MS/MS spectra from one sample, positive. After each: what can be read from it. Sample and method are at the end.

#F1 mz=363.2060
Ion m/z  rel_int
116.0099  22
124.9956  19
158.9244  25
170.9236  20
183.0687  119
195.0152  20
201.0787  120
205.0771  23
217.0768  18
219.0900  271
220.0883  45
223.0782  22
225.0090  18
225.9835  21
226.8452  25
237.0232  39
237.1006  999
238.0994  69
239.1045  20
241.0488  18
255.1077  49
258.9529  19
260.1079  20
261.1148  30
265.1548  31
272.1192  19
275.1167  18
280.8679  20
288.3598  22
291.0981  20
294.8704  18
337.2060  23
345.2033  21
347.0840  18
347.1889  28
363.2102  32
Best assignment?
Tentative formulas, best first: C23H27N2O2+ 0.39. Observed at 5.2 min.

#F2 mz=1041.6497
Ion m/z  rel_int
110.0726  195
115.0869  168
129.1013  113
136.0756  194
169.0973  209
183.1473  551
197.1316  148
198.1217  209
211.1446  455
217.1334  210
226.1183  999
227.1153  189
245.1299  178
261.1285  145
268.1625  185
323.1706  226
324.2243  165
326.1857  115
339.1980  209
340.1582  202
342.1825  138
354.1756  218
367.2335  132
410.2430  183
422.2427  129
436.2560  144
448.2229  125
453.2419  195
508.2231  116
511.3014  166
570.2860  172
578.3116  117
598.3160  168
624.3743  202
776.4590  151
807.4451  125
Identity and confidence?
Best ion formula, uncertain: C53H90N6NaO13+. This ion alone may not settle the call. Observed at 5.2 min.

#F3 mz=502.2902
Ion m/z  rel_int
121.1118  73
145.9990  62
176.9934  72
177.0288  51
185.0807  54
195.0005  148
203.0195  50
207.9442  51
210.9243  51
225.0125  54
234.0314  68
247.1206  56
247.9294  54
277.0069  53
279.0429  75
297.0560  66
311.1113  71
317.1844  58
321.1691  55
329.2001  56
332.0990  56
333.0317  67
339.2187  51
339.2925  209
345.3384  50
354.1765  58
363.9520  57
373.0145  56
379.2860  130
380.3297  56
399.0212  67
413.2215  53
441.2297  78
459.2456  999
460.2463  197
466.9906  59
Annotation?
Fragments: 459.2456 C21H41NaO7P+, 317.1844 C14H31NaO4P+, 225.0125 C4H11NaO7P+, 185.0807 C9H13O4+, 177.0288 C4H11NaO4P+, 145.9990 C4H5NO3P+. Likely the lipid LPE 18:1 (C23H46NO7P, [M+Na]+). Observed at 6.7 min.

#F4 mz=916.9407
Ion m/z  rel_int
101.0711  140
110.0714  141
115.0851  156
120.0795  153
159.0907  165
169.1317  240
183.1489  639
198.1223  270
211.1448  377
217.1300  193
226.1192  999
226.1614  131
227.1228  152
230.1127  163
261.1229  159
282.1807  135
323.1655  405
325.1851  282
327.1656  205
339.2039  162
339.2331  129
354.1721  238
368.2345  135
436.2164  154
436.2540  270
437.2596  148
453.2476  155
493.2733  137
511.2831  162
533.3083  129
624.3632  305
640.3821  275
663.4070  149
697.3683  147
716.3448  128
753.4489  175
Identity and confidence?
Fragments with one fitting formula: 159.0907 C10H11N2+, 101.0711 C4H9N2O+. Often a marker: 159.0907 (tryptophan immonium); isomers are possible. Observed at 5.2 min.

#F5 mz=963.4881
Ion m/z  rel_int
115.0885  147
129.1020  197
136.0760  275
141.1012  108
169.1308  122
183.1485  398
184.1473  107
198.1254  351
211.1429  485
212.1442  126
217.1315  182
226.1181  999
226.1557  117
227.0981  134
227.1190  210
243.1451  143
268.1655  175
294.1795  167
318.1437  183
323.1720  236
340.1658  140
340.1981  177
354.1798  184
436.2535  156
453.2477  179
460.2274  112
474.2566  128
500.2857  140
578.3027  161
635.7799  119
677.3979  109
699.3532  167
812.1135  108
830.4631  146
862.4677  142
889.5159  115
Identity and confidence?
Fragments with one fitting formula: 136.0760 C8H10NO+, 129.1020 C6H13N2O+. Often a marker: 136.0760 (tyrosine immonium); isomers are possible. Observed at 5.2 min.

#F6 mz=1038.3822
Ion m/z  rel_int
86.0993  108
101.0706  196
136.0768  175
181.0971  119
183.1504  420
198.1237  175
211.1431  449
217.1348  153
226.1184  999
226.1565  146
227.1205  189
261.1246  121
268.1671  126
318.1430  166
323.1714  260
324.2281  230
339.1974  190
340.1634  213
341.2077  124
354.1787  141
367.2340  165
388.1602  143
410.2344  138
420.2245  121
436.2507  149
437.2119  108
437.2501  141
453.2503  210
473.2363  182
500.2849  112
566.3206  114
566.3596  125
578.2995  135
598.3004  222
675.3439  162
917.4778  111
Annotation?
Fragments with one fitting formula: 101.0706 C4H9N2O+. Observed at 5.2 min.

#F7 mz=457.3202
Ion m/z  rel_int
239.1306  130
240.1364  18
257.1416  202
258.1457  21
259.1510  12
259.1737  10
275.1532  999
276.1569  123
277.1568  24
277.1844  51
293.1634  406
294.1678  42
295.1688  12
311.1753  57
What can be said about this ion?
Tentative formulas, best first: C23H45N4O3S+ 0.15. Observed at 7.0 min.

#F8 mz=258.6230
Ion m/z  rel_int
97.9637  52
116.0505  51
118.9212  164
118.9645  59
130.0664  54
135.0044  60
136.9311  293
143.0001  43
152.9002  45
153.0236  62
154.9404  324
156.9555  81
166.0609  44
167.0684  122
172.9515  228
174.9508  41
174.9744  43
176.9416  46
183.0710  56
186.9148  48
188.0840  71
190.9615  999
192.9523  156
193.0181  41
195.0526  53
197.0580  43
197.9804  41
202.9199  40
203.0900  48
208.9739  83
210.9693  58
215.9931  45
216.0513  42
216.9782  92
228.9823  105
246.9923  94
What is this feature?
Likely inorganic or metal-containing ion. Observed at 6.3 min.

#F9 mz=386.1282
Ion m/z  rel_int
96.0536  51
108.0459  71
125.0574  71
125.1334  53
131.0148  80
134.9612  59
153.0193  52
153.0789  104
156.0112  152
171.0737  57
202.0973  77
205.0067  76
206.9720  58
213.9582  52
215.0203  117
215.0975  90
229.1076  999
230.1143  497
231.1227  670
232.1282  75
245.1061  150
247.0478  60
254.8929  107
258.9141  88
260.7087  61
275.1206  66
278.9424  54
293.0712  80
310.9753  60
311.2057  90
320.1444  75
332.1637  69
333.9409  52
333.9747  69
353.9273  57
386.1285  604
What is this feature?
Peaks explained: 231.1227 C12H15N4O+, 229.1076 C12H13N4O+, 202.0973 C11H12N3O+, 156.0112 C6H6NO2S+. Ion C18H20N5O3S+, likely [M+H]+ of C18H19N5O3S; structure open. Observed at 5.4 min.

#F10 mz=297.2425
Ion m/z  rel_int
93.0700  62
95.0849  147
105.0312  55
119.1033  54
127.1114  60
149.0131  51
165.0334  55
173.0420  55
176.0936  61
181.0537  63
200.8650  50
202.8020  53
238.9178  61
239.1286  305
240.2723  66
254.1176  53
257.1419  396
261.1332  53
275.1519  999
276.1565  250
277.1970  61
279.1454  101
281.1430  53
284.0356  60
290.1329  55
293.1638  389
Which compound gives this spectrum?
Best ion formula, uncertain: C18H33O3+. A better scan would help confirm this. Some main peaks are unassigned, so the spectrum may be mixed. Observed at 7.0 min.

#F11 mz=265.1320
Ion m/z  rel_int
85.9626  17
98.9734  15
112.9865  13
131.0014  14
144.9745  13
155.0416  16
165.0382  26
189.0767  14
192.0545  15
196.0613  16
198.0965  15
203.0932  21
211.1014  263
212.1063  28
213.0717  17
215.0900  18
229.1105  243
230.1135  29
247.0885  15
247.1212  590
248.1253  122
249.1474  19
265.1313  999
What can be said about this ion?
Precursor loses H2O to 247.1212. Best ion formula, uncertain: C17H17N2O+. A better scan would help confirm this. Observed at 6.1 min.

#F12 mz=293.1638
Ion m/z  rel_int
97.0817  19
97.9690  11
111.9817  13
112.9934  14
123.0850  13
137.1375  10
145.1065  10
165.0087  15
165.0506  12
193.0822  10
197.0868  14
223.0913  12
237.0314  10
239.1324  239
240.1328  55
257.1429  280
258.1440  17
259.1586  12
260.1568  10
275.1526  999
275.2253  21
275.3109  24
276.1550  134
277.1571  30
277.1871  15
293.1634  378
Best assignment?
Precursor loses H2O to 275.1526. Tentative formulas, best first: C19H21N2O+ 0.72. If right, neutral C19H20N2O, [M+H]+. Observed at 6.9 min.

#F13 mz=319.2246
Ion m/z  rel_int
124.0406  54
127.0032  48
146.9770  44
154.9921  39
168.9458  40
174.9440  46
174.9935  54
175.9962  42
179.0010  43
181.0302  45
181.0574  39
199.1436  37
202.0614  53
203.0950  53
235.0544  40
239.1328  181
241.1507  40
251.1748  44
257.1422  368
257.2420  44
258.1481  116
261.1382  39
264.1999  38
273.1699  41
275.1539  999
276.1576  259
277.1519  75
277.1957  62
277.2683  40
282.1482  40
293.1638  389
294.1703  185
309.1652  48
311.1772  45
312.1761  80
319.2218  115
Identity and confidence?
Ion formula C18H32NaO3+; adduct and structure open. This ion alone may not settle the call. Some main peaks are unassigned, so the spectrum may be mixed. Observed at 7.0 min.

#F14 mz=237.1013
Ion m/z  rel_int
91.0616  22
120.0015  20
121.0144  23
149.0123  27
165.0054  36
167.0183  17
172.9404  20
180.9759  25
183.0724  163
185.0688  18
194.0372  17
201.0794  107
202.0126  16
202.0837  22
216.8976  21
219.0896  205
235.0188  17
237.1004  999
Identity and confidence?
Precursor loses H2O to 219.0896. Best ion formula, uncertain: C15H13N2O+. A better scan would help confirm this. Observed at 5.1 min.

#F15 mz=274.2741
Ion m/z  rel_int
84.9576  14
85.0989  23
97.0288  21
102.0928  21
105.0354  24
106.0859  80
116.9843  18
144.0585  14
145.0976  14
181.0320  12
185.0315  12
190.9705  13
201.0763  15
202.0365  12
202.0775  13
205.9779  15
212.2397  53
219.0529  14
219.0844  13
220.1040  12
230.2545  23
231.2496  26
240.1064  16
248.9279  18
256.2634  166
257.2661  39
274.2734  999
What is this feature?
Precursor loses H2O to 256.2634. Fragment formulas: 256.2634 C16H34NO+, 106.0859 C4H12NO2+. Ion C16H36NO2+, likely [M+H]+ of C16H35NO2; structure open. Observed at 5.3 min.

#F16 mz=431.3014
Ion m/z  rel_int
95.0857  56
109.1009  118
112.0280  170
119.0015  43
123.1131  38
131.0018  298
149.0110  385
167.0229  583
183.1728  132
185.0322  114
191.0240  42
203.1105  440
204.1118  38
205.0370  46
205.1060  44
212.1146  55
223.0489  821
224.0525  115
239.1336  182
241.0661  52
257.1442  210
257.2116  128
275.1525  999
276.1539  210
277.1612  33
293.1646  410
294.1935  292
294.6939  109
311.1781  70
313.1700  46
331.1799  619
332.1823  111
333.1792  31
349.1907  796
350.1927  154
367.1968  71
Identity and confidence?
Fragments with one fitting formula: 109.1009 C8H13+, 95.0857 C7H11+. Observed at 6.5 min.

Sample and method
Source: Homo sapiens
Mass spectrometer: maXis
Extract: methanol-water (4:1)
Clinical group: healthy
Method: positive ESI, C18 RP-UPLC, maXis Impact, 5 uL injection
Material: breast milk
MassIVE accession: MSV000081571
